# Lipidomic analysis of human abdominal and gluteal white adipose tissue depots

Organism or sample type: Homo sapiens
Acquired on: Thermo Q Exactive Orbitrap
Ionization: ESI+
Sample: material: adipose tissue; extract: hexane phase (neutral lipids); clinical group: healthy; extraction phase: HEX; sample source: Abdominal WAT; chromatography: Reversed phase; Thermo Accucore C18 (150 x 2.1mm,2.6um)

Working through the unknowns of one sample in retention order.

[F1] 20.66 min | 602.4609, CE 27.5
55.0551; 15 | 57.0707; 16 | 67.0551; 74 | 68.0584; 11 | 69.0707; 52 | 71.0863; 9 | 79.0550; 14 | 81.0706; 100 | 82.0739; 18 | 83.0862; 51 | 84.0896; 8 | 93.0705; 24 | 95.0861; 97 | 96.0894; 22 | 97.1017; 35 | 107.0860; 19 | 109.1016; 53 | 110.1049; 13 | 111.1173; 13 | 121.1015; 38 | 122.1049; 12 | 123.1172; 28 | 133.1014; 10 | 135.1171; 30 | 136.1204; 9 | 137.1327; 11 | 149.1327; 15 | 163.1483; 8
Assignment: C33H64NO8+; most likely C33H60O8 as [M+NH4]+. No structure assigned. The spectrum may be mixed.
Peak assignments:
- 55.0551 = C4H7+
- 57.0707 = C4H9+
- 67.0551 = C5H7+
- 69.0707 = C5H9+
- 71.0863 = C5H11+
- 79.0550 = C6H7+
- 81.0706 = C6H9+
- 83.0862 = C6H11+
- 93.0705 = C7H9+
- 95.0861 = C7H11+
- 97.1017 = C7H13+
- 107.0860 = C8H11+
- 109.1016 = C8H13+
- 111.1173 = C8H15+
- 133.1014 = C10H13+
- 163.1483 = C12H19+

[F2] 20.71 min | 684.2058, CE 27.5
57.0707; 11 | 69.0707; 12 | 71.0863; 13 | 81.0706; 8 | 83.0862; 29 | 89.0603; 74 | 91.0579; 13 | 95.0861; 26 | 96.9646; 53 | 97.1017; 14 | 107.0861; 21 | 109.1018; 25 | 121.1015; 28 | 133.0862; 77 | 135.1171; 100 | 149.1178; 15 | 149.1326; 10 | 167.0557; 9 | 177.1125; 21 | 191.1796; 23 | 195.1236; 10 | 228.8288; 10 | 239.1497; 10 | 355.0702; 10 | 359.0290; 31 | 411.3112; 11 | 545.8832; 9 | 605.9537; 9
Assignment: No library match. No formula scored well. By mass alone: 109.1018 C8H13+, 107.0861 C8H11+, 97.1017 C7H13+, 95.0861 C7H11+, 89.0603 C4H9O2+, 83.0862 C6H11+, 81.0706 C6H9+, 71.0863 C5H11+, 69.0707 C5H9+, 57.0707 C4H9+. Often a marker: 89.0603 (polyethylene glycol unit); isomers are possible.

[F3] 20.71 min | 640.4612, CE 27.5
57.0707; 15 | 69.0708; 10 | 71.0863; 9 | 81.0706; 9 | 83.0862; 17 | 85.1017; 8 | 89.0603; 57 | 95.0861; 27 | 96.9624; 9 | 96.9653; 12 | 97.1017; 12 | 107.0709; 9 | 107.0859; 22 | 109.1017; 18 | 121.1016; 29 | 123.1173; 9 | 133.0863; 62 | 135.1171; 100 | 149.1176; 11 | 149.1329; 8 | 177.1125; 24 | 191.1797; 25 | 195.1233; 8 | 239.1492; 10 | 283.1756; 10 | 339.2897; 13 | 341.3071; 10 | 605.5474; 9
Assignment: Best ion formula, uncertain: C32H66NO11+. The call may need more than this one scan.
Peak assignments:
- 57.0707 = C4H9+
- 69.0708 = C5H9+
- 71.0863 = C5H11+
- 81.0706 = C6H9+
- 83.0862 = C6H11+
- 85.1017 = C6H13+
- 89.0603 = C4H9O2+
- 95.0861 = C7H11+
- 97.1017 = C7H13+
- 107.0709 = C4H11O3+
- 107.0859 = C8H11+
- 109.1017 = C8H13+
- 133.0863 = C6H13O3+
- 177.1125 = C8H17O4+
- 191.1797 = C14H23+
- 195.1233 = C8H19O5+
- 239.1492 = C10H23O6+
- 283.1756 = C12H27O7+
- 341.3071 = C21H41O3+
